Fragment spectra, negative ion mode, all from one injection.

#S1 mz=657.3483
strong (>30%): 209.1180 [C12H17O3-] 211.1336 [C12H19O3-]
medium (5-30%): 183.1387 [C11H19O2-] 212.1369 227.1284 [C12H19O4-] 253.0924 [C9H17O8-] 447.2230 [C21H35O10-]
Result: C33H53O13-; most likely C33H54O13 as [M-H]-. No structure assigned. Collision energy 27.5.

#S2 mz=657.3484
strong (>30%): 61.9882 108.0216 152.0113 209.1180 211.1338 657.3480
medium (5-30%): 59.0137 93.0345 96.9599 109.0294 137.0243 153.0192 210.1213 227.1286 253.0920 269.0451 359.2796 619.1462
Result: Fragments with one fitting formula: 59.0137 C2H3O2-. Collision energy 27.5.

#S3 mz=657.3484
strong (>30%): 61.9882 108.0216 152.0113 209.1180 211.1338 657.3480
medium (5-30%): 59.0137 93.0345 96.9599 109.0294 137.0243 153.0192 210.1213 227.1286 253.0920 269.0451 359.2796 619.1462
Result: Fragments with one fitting formula: 59.0137 C2H3O2-. Collision energy 27.5.

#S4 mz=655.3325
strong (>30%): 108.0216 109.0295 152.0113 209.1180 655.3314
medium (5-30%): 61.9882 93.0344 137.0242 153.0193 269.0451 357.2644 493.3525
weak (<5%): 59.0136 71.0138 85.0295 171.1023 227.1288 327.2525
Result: Fragments with one fitting formula: 109.0295 C6H5O2-, 85.0295 C4H5O2-, 71.0138 C3H3O2-, 59.0136 C2H3O2-. Collision energy 27.5.

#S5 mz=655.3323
strong (>30%): 209.1180 [C12H17O3-]
medium (5-30%): 210.1212 227.1285 [C12H19O4-]
weak (<5%): 253.0920
Result: C33H51O13-; most likely C33H52O13 as [M-H]-. No structure assigned. Collision energy 27.5.

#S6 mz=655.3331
strong (>30%): 209.1180 [C12H17O3-]
medium (5-30%): 210.1213 227.1284 [C12H19O4-] 285.0399 [C15H9O6-]
weak (<5%): 83.0502 [C5H7O-] 137.0243 [C7H5O3-] 253.0923 [C9H17O8-]
Result: C33H51O13-; most likely C33H52O13 as [M-H]-. No structure assigned. Collision energy 27.5.

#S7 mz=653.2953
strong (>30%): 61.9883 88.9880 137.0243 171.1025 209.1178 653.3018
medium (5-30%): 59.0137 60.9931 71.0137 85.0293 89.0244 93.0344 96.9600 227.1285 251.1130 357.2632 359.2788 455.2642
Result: Fragments with one fitting formula: 89.0244 C3H5O3-, 85.0293 C4H5O2-, 71.0137 C3H3O2-, 59.0137 C2H3O2-. Collision energy 27.5.

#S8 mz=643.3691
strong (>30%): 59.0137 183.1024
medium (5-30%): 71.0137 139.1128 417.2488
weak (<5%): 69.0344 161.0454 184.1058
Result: Fragments with one fitting formula: 71.0137 C3H3O2-, 59.0137 C2H3O2-. Collision energy 27.5.

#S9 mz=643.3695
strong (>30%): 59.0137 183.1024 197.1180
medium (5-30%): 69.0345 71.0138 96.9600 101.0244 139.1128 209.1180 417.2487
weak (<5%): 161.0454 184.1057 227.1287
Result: Fragments with one fitting formula: 101.0244 C4H5O3-, 71.0138 C3H3O2-, 59.0137 C2H3O2-. Collision energy 27.5.

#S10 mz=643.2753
strong (>30%): 165.0191 [C8H5O4-] 643.2746 [C34H43O12- (precursor)]
medium (5-30%): 59.0137 [C2H3O2-] 61.9882 71.0138 [C3H3O2-] 109.0294 [C6H5O2-] 122.0375 [C7H6O2-•] 123.0454 [C7H7O2-] 137.0243 [C7H5O3-] 203.0712 [C12H11O3-] 205.0506 [C11H9O4-] 209.1184 [C12H17O3-] 389.2532
weak (<5%): 89.0244 [C3H5O3-] 93.0345 [C6H5O-] 121.0294 [C7H5O2-] 151.0394 [C8H7O3-] 164.0114
Result: Ion formula probably C34H43O12-. Collision energy 27.5.

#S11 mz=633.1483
strong (>30%): 96.9600 [HO4S-] 633.1481 [C26H33O16S- (precursor)]
medium (5-30%): 79.9573 365.0541 [C13H17O10S-]
Result: C26H33O16S-; most likely C26H34O16S as [M-H]-. No structure assigned. Class: Organooxygen compounds. Collision energy 27.5.

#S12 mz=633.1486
strong (>30%): 96.9600 [HO4S-] 633.1481 [C26H33O16S- (precursor)]
medium (5-30%): 79.9573 131.0712 [C6H11O3-] 138.9705 [C2H3O5S-] 259.0123 [C6H11O9S-]
weak (<5%): 59.0137 [C2H3O2-] 173.0816 [C8H13O4-]
Result: C26H33O16S-; most likely C26H34O16S as [M-H]-. No structure assigned. Class: Organooxygen compounds. Collision energy 27.5.

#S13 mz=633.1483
strong (>30%): 96.9600 [HO4S-] 633.1481 [C26H33O16S- (precursor)]
medium (5-30%): 79.9573 123.0451 [C7H7O2-] 259.0124 [C6H11O9S-] 365.0542 [C13H17O10S-]
weak (<5%): 121.0293 [C7H5O2-]
Result: C26H33O16S-; most likely C26H34O16S as [M-H]-. No structure assigned. Class: Organooxygen compounds. Collision energy 27.5.

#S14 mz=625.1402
strong (>30%): 271.0244 316.0219 [C15H8O8-•] 625.1400 [C27H29O17- (precursor)]
medium (5-30%): 151.0037 178.9985 214.0269 259.0244 [C13H7O6-] 270.0165 287.0191 317.0282
weak (<5%): 242.0212
Result: Tentatively myricetin 3-O-[beta-glucosyl-(1->2)-rhamnoside], CC1OC(Oc2c(-c3cc(O)c(O)c(O)c3)oc3cc(O)cc(O)c3c2=O)C(OC2OC(CO)C(O)C(O)C2O)C(O)C1O or a related isomer (C27H30O17, [M-H]-). Class: Flavonoids. Collision energy 27.5.
Possible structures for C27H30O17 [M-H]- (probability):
  myricetin 3-O-[beta-glucosyl-(1->2)-rhamnoside], CC1OC(Oc2c(-c3cc(O)c(O)c(O)c3)oc3cc(O)cc(O)c3c2=O)C(OC2OC(CO)C(O)C(O)C2O)C(O)C1O 0.23
  myricetin-3-rutinoside, CC1OC(OCC2OC(Oc3c(-c4cc(O)c(O)c(O)c4)oc4cc(O)cc(O)c4c3=O)C(O)C(O)C2O)C(O)C(O)C1O 0.13
  CC1OC(Oc2c(-c3cc(O)c(O)c(O)c3)oc3cc(O)cc(O)c3c2=O)C(O)C(OC2OC(CO)C(O)C(O)C2O)C1O 0.05
  not listed 0.59

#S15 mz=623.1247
strong (>30%): 285.0400 [C15H9O6-]
medium (5-30%): 284.0323 [C15H8O6-•] 286.0434 447.0922 [C21H19O11-] 461.0719 [C21H17O12-] 623.1243 [C27H27O17- (precursor)]
weak (<5%): 85.0294 [C4H5O2-] 113.0244 [C5H5O3-] 133.0293 [C8H5O2-]
Result: Tentatively Luteolin 7-glucuronide-3'-glucoside, O=C(O)C1OC(Oc2cc(O)c3c(=O)cc(-c4ccc(O)c(OC5OC(CO)C(O)C(O)C5O)c4)oc3c2)C(O)C(O)C1O or a related isomer (C27H28O17, [M-H]-). Class: Flavonoids. Collision energy 27.5.
Possible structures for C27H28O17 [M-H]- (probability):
  Luteolin 4'-glucoside 7-galacturonide, O=C(O)C1OC(Oc2cc(O)c3c(=O)cc(-c4ccc(OC5OC(CO)C(O)C(O)C5O)c(O)c4)oc3c2)C(O)C(O)C1O 0.30
  O=C(O)C1OC(Oc2cc(-c3cc(=O)c4c(O)cc(OC5OC(CO)C(O)C(O)C5O)cc4o3)ccc2O)C(O)C(O)C1O 0.14
  Luteolin 7-glucuronide-3'-glucoside, O=C(O)C1OC(Oc2cc(O)c3c(=O)cc(-c4ccc(O)c(OC5OC(CO)C(O)C(O)C5O)c4)oc3c2)C(O)C(O)C1O 0.09
  not listed 0.47

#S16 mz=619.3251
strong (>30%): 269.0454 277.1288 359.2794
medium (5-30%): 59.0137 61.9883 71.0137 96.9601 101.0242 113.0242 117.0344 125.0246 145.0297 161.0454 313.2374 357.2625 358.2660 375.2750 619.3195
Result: Fragments with one fitting formula: 125.0246 C6H5O3-, 113.0242 C5H5O3-, 101.0242 C4H5O3-, 71.0137 C3H3O2-, 59.0137 C2H3O2-. Collision energy 27.5.

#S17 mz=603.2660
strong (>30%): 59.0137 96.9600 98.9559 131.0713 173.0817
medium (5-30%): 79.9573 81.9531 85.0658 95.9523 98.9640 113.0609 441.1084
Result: Fragments with one fitting formula: 113.0609 C6H9O2-, 59.0137 C2H3O2-. Collision energy 27.5.

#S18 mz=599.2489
strong (>30%): 149.0242 [C8H5O3-] 150.0321 [C8H6O3-•] 165.0555 [C9H9O3-] 193.0866 [C11H13O3-] 195.0660 [C10H11O4-] 551.2281 [C31H35O9-]
medium (5-30%): 121.0294 [C7H5O2-] 122.0374 [C7H6O2-•] 163.0400 [C9H7O3-] 164.0477 [C9H8O3-•] 178.0632 [C10H10O3-•] 179.0710 [C10H11O3-] 180.0427 357.1328 552.2347
weak (<5%): 61.9883 93.0345 [C6H5O-] 145.0293 [C9H5O2-]
Result: C32H39O11-; most likely C32H40O11 as [M-H]-. No structure assigned. Collision energy 27.5.

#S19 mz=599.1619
strong (>30%): 96.9600 599.1594 [C26H31O16- (precursor)]
medium (5-30%): 124.0166 [C6H4O3-•] 125.0244 [C6H5O3-] 137.0243 [C7H5O3-] 159.0450 [C10H7O2-] 229.0505 [C13H9O4-] 230.0580 [C13H10O4-•] 231.0659 [C13H11O4-] 275.0558 [C14H11O6-] 436.1005 [C20H20O11-•]
weak (<5%): 169.0138 [C7H5O5-] 185.0607 [C12H9O2-] 213.0553 [C13H9O3-] 273.0399 [C14H9O6-] 274.0483 392.1108 418.0894
Result: C26H31O16-; most likely C26H32O16 as [M-H]-. No structure assigned. Collision energy 27.5.

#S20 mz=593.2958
strong (>30%): 160.0164 175.0398 [C10H7O3-] 593.2958 [C31H45O11- (precursor)]
medium (5-30%): 132.0215 134.0372 [C8H6O2-•] 193.0503 [C10H9O4-] 395.2433 [C22H35O6-]
weak (<5%): 133.0295 [C8H5O2-] 176.0428
Result: C31H45O11-; most likely C31H46O11 as [M-H]-. No structure assigned. Collision energy 27.5.

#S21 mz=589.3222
strong (>30%): 293.2120 [C18H29O3-]
medium (5-30%): 59.0137 [C2H3O2-] 183.1387 [C11H19O2-] 253.0925 [C9H17O8-] 275.2011 [C18H27O2-] 294.2144
weak (<5%): 71.0136 [C3H3O2-] 89.0242 [C3H5O3-]
Result: A weak lead: MGMG 19:3;O, C28H48O10, [M+HCOO]-. Collision energy 27.5.

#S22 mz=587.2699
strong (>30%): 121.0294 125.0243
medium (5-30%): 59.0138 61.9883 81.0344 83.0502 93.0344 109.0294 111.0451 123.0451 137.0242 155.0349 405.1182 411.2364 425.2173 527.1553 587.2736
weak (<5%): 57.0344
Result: Precursor loses C6H10O5 to 425.2173. Fragments with one fitting formula: 59.0138 C2H3O2-. Collision energy 27.5.

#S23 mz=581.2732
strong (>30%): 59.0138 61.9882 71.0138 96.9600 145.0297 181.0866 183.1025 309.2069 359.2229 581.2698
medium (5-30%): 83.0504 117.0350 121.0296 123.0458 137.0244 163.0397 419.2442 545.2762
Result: Fragments with one fitting formula: 123.0458 C7H7O2-, 83.0504 C5H7O-, 71.0138 C3H3O2-, 59.0138 C2H3O2-. Candidate ion formulas, none certain: C28H41N2O11-, score 0.14. Collision energy 27.5.

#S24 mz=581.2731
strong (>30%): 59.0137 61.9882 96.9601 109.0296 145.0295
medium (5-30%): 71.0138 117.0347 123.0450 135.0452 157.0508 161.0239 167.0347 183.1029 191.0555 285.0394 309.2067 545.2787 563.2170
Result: Fragments with one fitting formula: 109.0296 C6H5O2-, 71.0138 C3H3O2-, 59.0137 C2H3O2-. Collision energy 27.5.

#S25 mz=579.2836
strong (>30%): 80.9651 [HO3S-] 579.2836 [C27H47O11S- (precursor)]
medium (5-30%): 71.0137 [C3H3O2-] 78.9858 [CH3O2S-] 79.9573 94.9808 [CH3O3S-] 148.9912 [C4H5O4S-] 152.9860 [C3H5O5S-] 164.9861 [C4H5O5S-] 225.0072 [C6H9O7S-]
weak (<5%): 85.0294 [C4H5O2-] 87.0086 [C3H3O3-] 106.9808 [C2H3O3S-] 122.9755 [C2H3O4S-] 125.0243 [C6H5O3-] 134.9757 [C3H3O4S-] 299.0442 [C9H15O9S-]
Result: Likely the lipid SQMG 18:2 (C27H48O11S, [M-H]-). Collision energy 27.5.

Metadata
Organism listed for the study: Salix chienii
Acquired on: Q Exactive
Dataset: Reference metabolome of Salix chienii, several tissues, redundant spectra removed
